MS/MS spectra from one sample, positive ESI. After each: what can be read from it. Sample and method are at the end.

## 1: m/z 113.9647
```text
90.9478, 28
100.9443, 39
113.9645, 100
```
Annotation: Reads as iron adduct ion (FeC2H4NO+). It comes off at 137 s.

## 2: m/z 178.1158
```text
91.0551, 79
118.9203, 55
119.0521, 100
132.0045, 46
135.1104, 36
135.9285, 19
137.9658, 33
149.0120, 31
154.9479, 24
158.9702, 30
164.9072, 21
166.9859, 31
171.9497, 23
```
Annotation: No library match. Formula: undetermined. Mass differences fit HNCO to 135.1104. It comes off at 140 s.

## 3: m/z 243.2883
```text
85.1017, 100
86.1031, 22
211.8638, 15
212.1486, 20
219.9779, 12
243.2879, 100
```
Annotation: Ion formula probably C16H36N+. The selected precursor is its M+1 isotope peak. It comes off at 489 s.

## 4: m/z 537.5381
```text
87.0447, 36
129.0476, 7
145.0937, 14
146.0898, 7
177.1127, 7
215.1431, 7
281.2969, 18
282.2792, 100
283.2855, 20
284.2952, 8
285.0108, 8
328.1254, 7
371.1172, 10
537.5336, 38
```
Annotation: Ion formula probably C34H69N2O2+. A better scan would help confirm this. It comes off at 529 s.
Candidates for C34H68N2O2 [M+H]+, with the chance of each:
  N-[2-(hexadecanoylamino)ethyl]hexadecanamide, CCCCCCCCCCCCCCCC(=O)NCCNC(=O)CCCCCCCCCCCCCCC 0.27
  2-hexyl-N-[2-(2-hexyldecanoylamino)ethyl]decanamide, CCCCCCCCC(CCCCCC)C(=O)NCCNC(=O)C(CCCCCC)CCCCCCCC 0.06
  none of these 0.67
Annotated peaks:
  m/z 537.5336 C34H69N2O2+ (precursor)
  m/z 284.2952 C18H38NO+
  m/z 282.2792 C18H36NO+
  m/z 87.0447 C4H7O2+

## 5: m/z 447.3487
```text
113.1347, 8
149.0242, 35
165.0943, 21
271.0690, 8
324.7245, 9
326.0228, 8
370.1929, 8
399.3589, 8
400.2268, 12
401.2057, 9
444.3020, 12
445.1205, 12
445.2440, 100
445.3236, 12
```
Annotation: Ion formula probably C28H47O4+. A better scan would help confirm this. Some main peaks are unassigned, so the spectrum may be mixed. It comes off at 552 s.

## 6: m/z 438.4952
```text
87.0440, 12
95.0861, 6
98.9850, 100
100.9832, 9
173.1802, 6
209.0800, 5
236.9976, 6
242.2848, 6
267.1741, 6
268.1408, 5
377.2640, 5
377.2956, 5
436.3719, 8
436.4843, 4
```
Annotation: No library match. Formula: undetermined. Small ions: 95.0861 C7H11+, 87.0440 C4H7O2+. It comes off at 561 s.

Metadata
Mass spectrometer: maXis
Study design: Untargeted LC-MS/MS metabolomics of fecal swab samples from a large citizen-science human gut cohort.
This injection: run type: blank
Title: AmericanGut3K dataset
MassIVE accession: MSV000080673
